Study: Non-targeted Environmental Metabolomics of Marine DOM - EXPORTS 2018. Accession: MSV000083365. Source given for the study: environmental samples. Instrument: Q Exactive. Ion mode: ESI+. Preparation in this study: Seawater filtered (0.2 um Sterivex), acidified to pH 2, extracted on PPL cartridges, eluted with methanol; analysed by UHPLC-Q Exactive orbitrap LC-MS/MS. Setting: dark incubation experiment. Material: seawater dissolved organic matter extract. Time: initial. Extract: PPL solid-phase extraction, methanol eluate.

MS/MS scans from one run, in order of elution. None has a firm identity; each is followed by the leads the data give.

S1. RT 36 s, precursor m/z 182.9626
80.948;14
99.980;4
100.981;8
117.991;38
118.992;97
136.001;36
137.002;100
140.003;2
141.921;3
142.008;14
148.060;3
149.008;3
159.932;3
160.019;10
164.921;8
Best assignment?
Likely inorganic or metal-containing ion. A better scan would help confirm this.

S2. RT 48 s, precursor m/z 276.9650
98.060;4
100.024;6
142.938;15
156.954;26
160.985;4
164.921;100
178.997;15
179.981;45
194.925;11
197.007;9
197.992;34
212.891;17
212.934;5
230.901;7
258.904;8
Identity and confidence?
Likely inorganic or metal-containing ion.

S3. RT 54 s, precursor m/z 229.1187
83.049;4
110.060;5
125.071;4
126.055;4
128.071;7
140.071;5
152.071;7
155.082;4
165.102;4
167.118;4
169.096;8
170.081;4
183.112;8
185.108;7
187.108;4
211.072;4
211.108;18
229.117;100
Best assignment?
Losses from the precursor: H2O to 211.108, C2H2O to 187.108, CH2O2 to 183.112, CH2O2 + H2O to 165.102. Low-mass fragments fit 170.081 C8H12NO3+, 167.118 C9H15N2O+, 165.102 C9H13N2O+, 155.082 C7H11N2O2+, 152.071 C8H10NO2+, 140.071 C7H10NO2+, 128.071 C6H10NO2+, 126.055 C6H8NO2+, 125.071 C6H9N2O+, 110.060 C6H8NO+, 83.049 C5H7O+.

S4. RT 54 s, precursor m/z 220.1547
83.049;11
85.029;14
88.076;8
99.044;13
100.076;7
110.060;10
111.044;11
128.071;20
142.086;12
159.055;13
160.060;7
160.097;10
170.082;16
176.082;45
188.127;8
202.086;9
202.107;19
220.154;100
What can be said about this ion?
Ion formula probably C10H22NO4+. A better scan would help confirm this.

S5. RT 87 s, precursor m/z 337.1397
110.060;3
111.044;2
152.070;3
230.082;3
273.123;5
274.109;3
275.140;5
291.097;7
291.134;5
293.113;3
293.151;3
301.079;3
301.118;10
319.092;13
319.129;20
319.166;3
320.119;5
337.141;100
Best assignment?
Ion formula probably C16H21N2O6+.
Peak formulas, by exact mass: 337.141 precursor; 319.129 C16H19N2O5+ (loss of H2O); 301.118 C16H17N2O4+ (loss of 2 H2O); 293.113 C14H17N2O5+ (loss of C2H4O); 291.134 C15H19N2O4+ (loss of CH2O2); 275.140 C15H19N2O3+ (loss of CH2O3); 273.123 C15H17N2O3+ (loss of CH2O2 + H2O); 230.082 C13H12NO3+; 152.070 C8H10NO2+; 111.044 C6H7O2+; 110.060 C6H8NO+

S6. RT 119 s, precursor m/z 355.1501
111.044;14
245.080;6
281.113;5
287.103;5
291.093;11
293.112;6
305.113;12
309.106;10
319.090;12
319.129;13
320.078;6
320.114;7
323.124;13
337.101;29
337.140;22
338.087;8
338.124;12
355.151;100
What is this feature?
Ion formula probably C16H23N2O7+. Another ion of the same compound would help confirm this.
Peak formulas, by exact mass: 355.151 precursor; 338.124 C16H20NO7+ (loss of NH3); 337.140 C16H21N2O6+ (loss of H2O); 323.124 C15H19N2O6+ (loss of CH4O); 320.114 C16H18NO6+ (loss of H2O + NH3); 319.129 C16H19N2O5+ (loss of 2 H2O); 305.113 C15H17N2O5+ (loss of CH6O2); 287.103 C15H15N2O4+ (loss of CH8O3); 281.113 C13H17N2O5+ (loss of C3H6O2); 245.080 C14H13O4+; 111.044 C6H7O2+

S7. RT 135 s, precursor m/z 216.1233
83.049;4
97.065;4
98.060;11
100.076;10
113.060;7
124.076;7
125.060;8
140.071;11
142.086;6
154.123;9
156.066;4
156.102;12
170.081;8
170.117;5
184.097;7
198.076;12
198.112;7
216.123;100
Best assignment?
The ion is C10H18NO4+.
Peak formulas, by exact mass: 216.123 precursor; 198.112 C10H16NO3+ (loss of H2O); 184.097 C9H14NO3+ (loss of CH4O); 170.117 C9H16NO2+ (loss of CH2O2); 170.081 C8H12NO3+ (loss of C2H6O); 156.102 C8H14NO2+ (loss of C2H4O2); 156.066 C7H10NO3+ (loss of C3H8O); 154.123 C9H16NO+ (loss of CH2O3); 142.086 C7H12NO2+ (loss of C3H6O2); 140.071 C7H10NO2+ (loss of C3H8O2); 125.060 C7H9O2+ (loss of C3H9NO2); 124.076 C7H10NO+ (loss of C3H8O3); 113.060 C6H9O2+; 100.076 C5H10NO+; 98.060 C5H8NO+; 97.065 C6H9O+; 83.049 C5H7O+

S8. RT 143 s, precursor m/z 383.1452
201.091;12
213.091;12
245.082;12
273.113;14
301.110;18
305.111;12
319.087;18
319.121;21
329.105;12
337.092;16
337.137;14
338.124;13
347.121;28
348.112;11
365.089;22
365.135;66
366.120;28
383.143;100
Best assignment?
Ion formula probably C17H23N2O8+.
Peak formulas, by exact mass: 383.143 precursor; 365.135 C17H21N2O7+ (loss of H2O); 338.124 C16H20NO7+ (loss of CH3NO); 337.092 C16H17O8+ (loss of CH6N2); 305.111 C12H19NO8+•; 273.113 C16H17O4+; 245.082 C14H13O4+; 213.091 C14H13O2+; 201.091 C13H13O2+

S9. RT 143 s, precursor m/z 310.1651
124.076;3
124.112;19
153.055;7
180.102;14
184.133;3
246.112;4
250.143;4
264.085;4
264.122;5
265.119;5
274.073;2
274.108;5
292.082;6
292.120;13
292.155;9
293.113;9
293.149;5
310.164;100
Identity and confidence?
Ion formula probably C16H24NO5+.
Peak formulas, by exact mass: 310.164 precursor; 292.155 C16H22NO4+ (loss of H2O); 264.122 C14H18NO4+ (loss of C2H6O); 250.143 C14H20NO3+ (loss of C2H4O2); 246.112 C14H16NO3+ (loss of C2H8O2); 184.133 C10H18NO2+; 180.102 C10H14NO2+; 153.055 C8H9O3+; 124.112 C8H14N+; 124.076 C7H10NO+

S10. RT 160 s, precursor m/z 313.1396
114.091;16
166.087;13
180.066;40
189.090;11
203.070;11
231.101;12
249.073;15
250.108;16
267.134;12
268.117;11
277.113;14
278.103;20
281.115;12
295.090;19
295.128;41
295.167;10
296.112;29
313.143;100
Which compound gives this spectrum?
Losses from the precursor: H2O to 295.128, H2O + NH3 to 278.103, CH3NO to 268.117, CH2O2 to 267.134. Low-mass fragments fit 166.087 C9H12NO2+, 114.091 C6H12NO+.

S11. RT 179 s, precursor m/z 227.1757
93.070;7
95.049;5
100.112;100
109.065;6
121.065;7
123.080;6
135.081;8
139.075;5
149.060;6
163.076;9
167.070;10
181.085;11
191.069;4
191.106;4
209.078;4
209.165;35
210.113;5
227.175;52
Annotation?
Ion formula probably C12H23N2O2+.
Peak formulas, by exact mass: 227.175 precursor; 209.165 C12H21N2O+ (loss of H2O); 139.075 C8H11O2+ (loss of C4H12N2); 135.081 C9H11O+ (loss of C3H12N2O); 121.065 C8H9O+; 109.065 C7H9O+; 100.112 C6H14N+; 95.049 C6H7O+; 93.070 C7H9+

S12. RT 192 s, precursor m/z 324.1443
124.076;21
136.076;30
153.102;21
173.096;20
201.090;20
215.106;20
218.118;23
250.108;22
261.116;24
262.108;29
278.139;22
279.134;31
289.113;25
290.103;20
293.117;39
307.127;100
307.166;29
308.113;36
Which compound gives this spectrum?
Ion formula probably C16H22NO6+.
Peak formulas, by exact mass: 308.113 C15H18NO6+ (loss of CH4); 290.103 C15H16NO5+ (loss of CH6O); 278.139 C15H20NO4+ (loss of CH2O2); 262.108 C14H16NO4+ (loss of C2H6O2); 250.108 C13H16NO4+ (loss of C3H6O2); 218.118 C13H16NO2+; 215.106 C14H15O2+; 201.090 C13H13O2+; 173.096 C12H13O+; 136.076 C8H10NO+; 124.076 C7H10NO+

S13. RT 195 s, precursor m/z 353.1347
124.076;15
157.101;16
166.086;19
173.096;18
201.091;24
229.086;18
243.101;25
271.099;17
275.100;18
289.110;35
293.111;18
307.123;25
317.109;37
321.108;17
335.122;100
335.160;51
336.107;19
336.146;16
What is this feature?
Ion formula probably C16H21N2O7+.

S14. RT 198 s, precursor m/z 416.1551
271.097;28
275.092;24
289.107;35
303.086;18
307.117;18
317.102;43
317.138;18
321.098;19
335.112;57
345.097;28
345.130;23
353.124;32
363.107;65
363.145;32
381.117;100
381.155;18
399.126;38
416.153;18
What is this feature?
C18H26NO10+; most likely C18H22O10 as [M+NH4]+. No structure assigned.
Peak formulas, by exact mass: 416.153 precursor; 363.107 C18H19O8+ (loss of 2 H2O + NH3); 353.124 C17H21O8+ (loss of CH5NO2); 345.097 C18H17O7+ (loss of H9NO3); 335.112 C17H19O7+ (loss of CH7NO3); 317.102 C17H17O6+ (loss of CH9NO4); 307.117 C16H19O6+; 289.107 C16H17O5+; 275.092 C15H15O5+; 271.097 C16H15O4+

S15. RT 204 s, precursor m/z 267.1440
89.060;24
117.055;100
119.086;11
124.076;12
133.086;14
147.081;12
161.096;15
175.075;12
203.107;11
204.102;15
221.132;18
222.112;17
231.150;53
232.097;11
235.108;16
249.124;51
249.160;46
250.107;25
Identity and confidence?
Low-mass fragments fit 133.086 C6H13O3+, 124.076 C7H10NO+, 117.055 C5H9O3+, 89.060 C4H9O2+. Commonly read as 89.060 (polyethylene glycol unit), though other structures fit.
